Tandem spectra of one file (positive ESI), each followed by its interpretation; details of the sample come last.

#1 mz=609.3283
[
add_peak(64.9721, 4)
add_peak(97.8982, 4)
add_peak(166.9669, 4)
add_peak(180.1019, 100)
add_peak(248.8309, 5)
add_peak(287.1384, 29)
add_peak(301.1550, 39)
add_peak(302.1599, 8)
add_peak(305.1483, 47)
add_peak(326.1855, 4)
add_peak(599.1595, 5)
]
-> Ion formula probably C33H45N4O7+. A better scan would help confirm this. Confidence 0.71. Observed at 274 s.
Fragment ions: 180.1019 C10H14NO2+; 287.1384 C16H19N2O3+; 301.1550 C17H21N2O3+; 305.1483 C16H21N2O4+; 326.1855 C19H24N3O2+

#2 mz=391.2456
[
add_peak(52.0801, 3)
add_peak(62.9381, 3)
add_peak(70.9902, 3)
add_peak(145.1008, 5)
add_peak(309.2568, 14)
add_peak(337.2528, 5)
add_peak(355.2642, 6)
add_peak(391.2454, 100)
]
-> Ion formula probably C21H36NaO5+. Observed at 323 s.

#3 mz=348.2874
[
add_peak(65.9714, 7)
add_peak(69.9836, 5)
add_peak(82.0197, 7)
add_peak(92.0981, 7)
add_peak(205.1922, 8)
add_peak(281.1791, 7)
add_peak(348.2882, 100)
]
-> The ion is C20H39NNaO2+. Another ion of the same compound would help confirm this. Observed at 446 s.

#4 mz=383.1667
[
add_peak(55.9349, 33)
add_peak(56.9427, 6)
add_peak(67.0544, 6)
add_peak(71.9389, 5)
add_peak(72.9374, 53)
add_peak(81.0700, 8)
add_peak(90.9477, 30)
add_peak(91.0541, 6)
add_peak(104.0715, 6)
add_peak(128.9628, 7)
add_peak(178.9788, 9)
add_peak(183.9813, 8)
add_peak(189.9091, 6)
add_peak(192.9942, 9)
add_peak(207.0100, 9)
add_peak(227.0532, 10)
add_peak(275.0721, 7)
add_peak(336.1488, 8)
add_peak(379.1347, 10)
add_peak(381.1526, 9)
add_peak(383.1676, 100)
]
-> Small ions: 91.0541 C7H7+, 81.0700 C6H9+, 67.0544 C5H7+. No formula scored well. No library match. Observed at 464 s.

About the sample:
Organism or sample type: Rattus
Mass spectrometer: Q Exactive
Study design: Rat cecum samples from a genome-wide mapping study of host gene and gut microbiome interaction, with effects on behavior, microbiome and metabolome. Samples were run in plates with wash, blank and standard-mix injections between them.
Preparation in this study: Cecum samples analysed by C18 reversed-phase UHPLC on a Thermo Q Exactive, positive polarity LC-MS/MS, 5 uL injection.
Material: cecum
Method: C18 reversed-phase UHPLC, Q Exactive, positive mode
Data set: SEED - Rat Cecum
